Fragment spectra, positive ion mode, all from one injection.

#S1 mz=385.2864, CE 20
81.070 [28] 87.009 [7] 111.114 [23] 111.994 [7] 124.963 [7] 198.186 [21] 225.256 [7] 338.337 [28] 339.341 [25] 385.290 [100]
Small ions: 87.009 C3H3O3+, 81.070 C6H9+. Retention 1158 s.

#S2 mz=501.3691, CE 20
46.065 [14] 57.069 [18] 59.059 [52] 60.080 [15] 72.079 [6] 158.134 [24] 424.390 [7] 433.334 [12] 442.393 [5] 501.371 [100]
Small ions: 72.079 C4H10N+, 60.080 C3H10N+, 59.059 C2H7N2+, 57.069 C4H9+, 46.065 C2H8N+. Retention 1158 s.

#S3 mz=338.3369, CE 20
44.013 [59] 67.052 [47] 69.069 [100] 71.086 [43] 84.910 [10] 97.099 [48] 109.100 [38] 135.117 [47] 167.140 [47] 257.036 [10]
Best ion formula, uncertain: C22H44NO+. This scan alone may not settle the call. Retention 1158 s.
Peak formulas, by exact mass: m/z 44.013 CH2NO+ | m/z 69.069 C5H9+ | m/z 71.086 C5H11+ | m/z 97.099 C7H13+ | m/z 109.100 C8H13+ | m/z 135.117 C10H15+

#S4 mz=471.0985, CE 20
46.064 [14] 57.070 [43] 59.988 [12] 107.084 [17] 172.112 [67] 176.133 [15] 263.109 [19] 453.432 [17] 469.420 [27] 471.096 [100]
Small ions: 57.070 C4H9+, 46.064 C2H8N+. Retention 1158 s.

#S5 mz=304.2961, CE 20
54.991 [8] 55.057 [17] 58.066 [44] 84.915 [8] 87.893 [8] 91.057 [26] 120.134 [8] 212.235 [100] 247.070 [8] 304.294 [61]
Candidate ion formulas, none certain: C21H38N+, score 0.54. Assuming C21H38N+: main product ions: 212.235 C14H30N+, 58.066 C3H8N+. Retention 1159 s.

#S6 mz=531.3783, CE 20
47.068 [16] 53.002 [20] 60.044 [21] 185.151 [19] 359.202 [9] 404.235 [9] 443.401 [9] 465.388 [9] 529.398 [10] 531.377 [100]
Candidate ion formulas, none certain: C28H55N2O5S+, score 0.11. Small ions: 60.044 C2H6NO+. Retention 1159 s.

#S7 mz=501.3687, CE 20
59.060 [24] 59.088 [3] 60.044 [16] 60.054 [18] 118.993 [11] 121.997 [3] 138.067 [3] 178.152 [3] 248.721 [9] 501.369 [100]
Small ions: 60.044 C2H6NO+, 59.060 C2H7N2+. Retention 1159 s.

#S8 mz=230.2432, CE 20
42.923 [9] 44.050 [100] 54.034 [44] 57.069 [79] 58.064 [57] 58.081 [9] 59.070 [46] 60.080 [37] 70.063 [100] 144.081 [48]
No confident match or formula. Retention 1159 s.

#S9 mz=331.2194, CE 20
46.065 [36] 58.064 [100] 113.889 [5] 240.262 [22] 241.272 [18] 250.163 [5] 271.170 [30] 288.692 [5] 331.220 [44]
Small ions: 58.064 C3H8N+, 46.065 C2H8N+. Retention 1160 s.

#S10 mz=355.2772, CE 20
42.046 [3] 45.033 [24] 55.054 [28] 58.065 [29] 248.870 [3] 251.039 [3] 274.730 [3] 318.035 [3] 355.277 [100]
Small ions: 58.065 C3H8N+, 55.054 C4H7+, 45.033 C2H5O+. Retention 1160 s.

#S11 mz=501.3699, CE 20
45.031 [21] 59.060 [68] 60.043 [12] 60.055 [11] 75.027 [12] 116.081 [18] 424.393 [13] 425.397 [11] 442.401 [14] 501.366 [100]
Small ions: 60.043 C2H6NO+, 59.060 C2H7N2+. Retention 1160 s.

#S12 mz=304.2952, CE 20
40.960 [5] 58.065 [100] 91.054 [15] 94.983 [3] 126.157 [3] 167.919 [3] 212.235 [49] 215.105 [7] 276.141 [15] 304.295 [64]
Tentatively Benzododecinium, CCCCCCCCCCCC[N+](C)(C)Cc1ccccc1 or a related isomer (C21H38N, [M]+). Likely class: Benzene and substituted derivatives. This scan alone may not settle the call. Retention 1160 s.
Candidates for C21H38N [M]+, with the chance of each: Benzododecinium, CCCCCCCCCCCC[N+](C)(C)Cc1ccccc1, p=0.61 | benzyl-dimethyl-(2-methylundecyl)azanium, CCCCCCCCCC(C)C[N+](C)(C)Cc1ccccc1, p=0.05 | benzyl-(2-ethyldecyl)-dimethylazanium, CCCCCCCCC(CC)C[N+](C)(C)Cc1ccccc1, p=0.03 | other, p=0.31
Peak formulas, by exact mass: m/z 58.065 C3H8N+ | m/z 91.054 C7H7+ | m/z 212.235 C14H30N+ | m/z 304.295 C21H38N+ (precursor)

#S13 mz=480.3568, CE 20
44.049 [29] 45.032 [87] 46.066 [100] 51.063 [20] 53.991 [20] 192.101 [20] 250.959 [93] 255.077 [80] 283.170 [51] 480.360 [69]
Small ions: 46.066 C2H8N+, 45.032 C2H5O+, 44.049 C2H6N+. Retention 1160 s.

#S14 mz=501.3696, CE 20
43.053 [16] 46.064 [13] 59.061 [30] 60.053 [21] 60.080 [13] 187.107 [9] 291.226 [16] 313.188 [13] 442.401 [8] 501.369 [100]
Small ions: 60.080 C3H10N+, 59.061 C2H7N2+, 46.064 C2H8N+, 43.053 C3H7+. Retention 1160 s.

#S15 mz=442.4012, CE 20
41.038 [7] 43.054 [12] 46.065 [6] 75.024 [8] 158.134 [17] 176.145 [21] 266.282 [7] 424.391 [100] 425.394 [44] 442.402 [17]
Mass differences fit H2O to 424.391. Small ions: 46.065 C2H8N+, 43.054 C3H7+, 41.038 C3H5+. Retention 1161 s.

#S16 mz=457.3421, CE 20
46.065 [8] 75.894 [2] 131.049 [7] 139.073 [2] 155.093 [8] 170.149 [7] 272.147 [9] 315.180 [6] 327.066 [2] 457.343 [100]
Small ions: 46.065 C2H8N+. Retention 1161 s.

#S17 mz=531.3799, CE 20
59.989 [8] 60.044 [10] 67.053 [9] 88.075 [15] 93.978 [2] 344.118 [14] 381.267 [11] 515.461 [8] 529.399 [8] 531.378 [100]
Small ions: 88.075 C4H10NO+, 60.044 C2H6NO+. Retention 1161 s.

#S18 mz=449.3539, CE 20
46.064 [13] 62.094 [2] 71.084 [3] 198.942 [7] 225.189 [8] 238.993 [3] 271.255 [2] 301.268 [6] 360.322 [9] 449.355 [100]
Small ions: 71.084 C5H11+, 46.064 C2H8N+. Retention 1161 s.

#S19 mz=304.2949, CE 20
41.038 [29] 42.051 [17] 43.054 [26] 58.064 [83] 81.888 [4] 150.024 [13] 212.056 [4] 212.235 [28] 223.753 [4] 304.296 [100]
Tentatively Benzododecinium, CCCCCCCCCCCC[N+](C)(C)Cc1ccccc1 or a related isomer (C21H38N, [M]+). Retention 1161 s.
Candidates for C21H38N [M]+, with the chance of each: Benzododecinium, CCCCCCCCCCCC[N+](C)(C)Cc1ccccc1, p=0.69 | other, p=0.31
Peak formulas, by exact mass: m/z 41.038 C3H5+ | m/z 43.054 C3H7+ | m/z 58.064 C3H8N+ | m/z 212.235 C14H30N+ | m/z 304.296 C21H38N+ (precursor)

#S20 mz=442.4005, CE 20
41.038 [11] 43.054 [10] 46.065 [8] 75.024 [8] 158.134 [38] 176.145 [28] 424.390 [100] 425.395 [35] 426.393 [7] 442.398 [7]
Mass differences fit H2O to 424.390. Small ions: 46.065 C2H8N+, 43.054 C3H7+, 41.038 C3H5+. Retention 1162 s.

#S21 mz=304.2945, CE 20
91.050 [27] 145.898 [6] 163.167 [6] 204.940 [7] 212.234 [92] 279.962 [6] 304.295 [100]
Tentatively Benzododecinium, CCCCCCCCCCCC[N+](C)(C)Cc1ccccc1 or a related isomer (C21H38N, [M]+). This scan alone may not settle the call. Retention 1162 s.
Candidates for C21H38N [M]+, with the chance of each: Benzododecinium, CCCCCCCCCCCC[N+](C)(C)Cc1ccccc1, p=0.61 | benzyl-dimethyl-(2-methylundecyl)azanium, CCCCCCCCCC(C)C[N+](C)(C)Cc1ccccc1, p=0.05 | benzyl-(2-ethyldecyl)-dimethylazanium, CCCCCCCCC(CC)C[N+](C)(C)Cc1ccccc1, p=0.03 | other, p=0.31
Peak formulas, by exact mass: m/z 212.234 C14H30N+ | m/z 304.295 C21H38N+ (precursor)

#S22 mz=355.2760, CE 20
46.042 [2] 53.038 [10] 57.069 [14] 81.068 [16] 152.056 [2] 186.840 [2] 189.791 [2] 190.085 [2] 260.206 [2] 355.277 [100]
Candidate ion formulas, none certain: C20H39N2OS+, score 0.26. Small ions: 57.069 C4H9+. Retention 1162 s.

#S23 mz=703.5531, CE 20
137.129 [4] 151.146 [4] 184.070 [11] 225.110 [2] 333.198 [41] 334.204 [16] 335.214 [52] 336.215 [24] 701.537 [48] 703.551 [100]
C45H76NaO4+; most likely C45H76O4 as [M+Na]+. No structure assigned. This scan alone may not settle the call. Retention 1162 s.
Peak formulas, by exact mass: m/z 333.198 C18H30NaO4+ | m/z 335.214 C18H32NaO4+

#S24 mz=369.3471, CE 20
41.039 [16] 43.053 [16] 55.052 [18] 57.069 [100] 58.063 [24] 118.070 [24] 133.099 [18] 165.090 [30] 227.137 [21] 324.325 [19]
Candidate ion formulas, none certain: C22H45N2O2+, score 0.32. Small ions: 58.063 C3H8N+, 57.069 C4H9+, 43.053 C3H7+, 41.039 C3H5+. The spectrum may be mixed. Retention 1162 s.

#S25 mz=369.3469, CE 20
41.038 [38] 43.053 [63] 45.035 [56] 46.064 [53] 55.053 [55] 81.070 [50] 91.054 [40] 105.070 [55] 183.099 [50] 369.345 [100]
Small ions: 81.070 C6H9+, 55.053 C4H7+, 46.064 C2H8N+, 43.053 C3H7+, 41.038 C3H5+. Retention 1163 s.

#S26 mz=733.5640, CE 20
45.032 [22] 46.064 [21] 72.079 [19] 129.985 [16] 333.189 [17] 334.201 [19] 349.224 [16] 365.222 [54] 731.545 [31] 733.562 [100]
Small ions: 72.079 C4H10N+, 46.064 C2H8N+, 45.032 C2H5O+. Retention 1163 s.

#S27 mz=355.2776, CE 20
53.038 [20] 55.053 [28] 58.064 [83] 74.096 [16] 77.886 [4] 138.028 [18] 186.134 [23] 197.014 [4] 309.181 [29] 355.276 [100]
Small ions: 74.096 C4H12N+, 58.064 C3H8N+, 55.053 C4H7+. Retention 1163 s.

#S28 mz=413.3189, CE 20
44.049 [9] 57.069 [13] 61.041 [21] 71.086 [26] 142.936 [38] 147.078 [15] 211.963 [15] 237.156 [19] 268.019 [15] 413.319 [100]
Small ions: 71.086 C5H11+, 57.069 C4H9+, 44.049 C2H6N+. The spectrum may be mixed. Retention 1163 s.

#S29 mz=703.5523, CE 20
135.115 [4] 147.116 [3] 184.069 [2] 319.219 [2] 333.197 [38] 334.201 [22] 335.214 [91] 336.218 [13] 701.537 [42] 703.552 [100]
Best ion formula, uncertain: C45H76NaO4+. This scan alone may not settle the call. Retention 1163 s.

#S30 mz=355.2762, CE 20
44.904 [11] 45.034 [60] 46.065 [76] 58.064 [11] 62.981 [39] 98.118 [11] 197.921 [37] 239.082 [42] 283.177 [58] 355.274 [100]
Small ions: 58.064 C3H8N+, 46.065 C2H8N+, 45.034 C2H5O+. Retention 1163 s.

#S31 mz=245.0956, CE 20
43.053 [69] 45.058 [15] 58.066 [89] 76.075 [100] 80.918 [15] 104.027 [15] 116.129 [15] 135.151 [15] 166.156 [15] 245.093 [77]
Candidate ion formulas, none certain: C10H17N2O3S+, score 0.09. Small ions: 76.075 C3H10NO+, 58.066 C3H8N+, 43.053 C3H7+. Retention 1164 s.

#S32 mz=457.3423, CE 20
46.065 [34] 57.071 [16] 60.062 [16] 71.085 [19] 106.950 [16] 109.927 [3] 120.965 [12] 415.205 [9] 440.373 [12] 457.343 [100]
Small ions: 71.085 C5H11+, 57.071 C4H9+, 46.065 C2H8N+. Retention 1164 s.

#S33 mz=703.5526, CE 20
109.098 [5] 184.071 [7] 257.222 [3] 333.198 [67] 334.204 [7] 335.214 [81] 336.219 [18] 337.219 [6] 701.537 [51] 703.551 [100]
C45H76NaO4+; most likely C45H76O4 as [M+Na]+. No structure assigned. This scan alone may not settle the call. Retention 1164 s.
Peak formulas, by exact mass: m/z 333.198 C18H30NaO4+ | m/z 335.214 C18H32NaO4+

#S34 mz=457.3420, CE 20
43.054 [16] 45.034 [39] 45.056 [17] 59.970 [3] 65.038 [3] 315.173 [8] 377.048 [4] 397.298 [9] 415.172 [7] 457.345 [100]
Small ions: 45.034 C2H5O+, 43.054 C3H7+. Retention 1164 s.

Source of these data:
Organism or sample type: Homo sapiens
Instrument: Bruker TIMS tof MS
Extract: FASP filtrate
Material: urine
Sample: chromatography: Reversed phase; Bruker Intensity Solo 1.8 C18-2 (2.1 × 100 mm 1.8 μm 90 Å); factor: Metabolite peak Area; sample source: Urine
Project: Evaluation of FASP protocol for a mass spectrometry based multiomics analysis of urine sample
